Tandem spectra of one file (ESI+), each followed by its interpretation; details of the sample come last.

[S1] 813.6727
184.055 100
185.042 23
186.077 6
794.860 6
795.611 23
Ion formula probably C47H92N2O6P+. The selected precursor is its M+2 isotope peak. It comes off at 22.3 min.

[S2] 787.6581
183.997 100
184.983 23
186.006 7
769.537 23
Ion formula probably C45H90N2O6P+. The selected precursor is its M+2 isotope peak. It comes off at 22.3 min.

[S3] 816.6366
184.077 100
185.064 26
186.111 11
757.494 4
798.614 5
Ion formula probably C46H89NO8P+. The selected precursor is its M+2 isotope peak. It comes off at 22.3 min.

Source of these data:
Organism: Homo sapiens
Instrument: LTQ Velos ETD
Sample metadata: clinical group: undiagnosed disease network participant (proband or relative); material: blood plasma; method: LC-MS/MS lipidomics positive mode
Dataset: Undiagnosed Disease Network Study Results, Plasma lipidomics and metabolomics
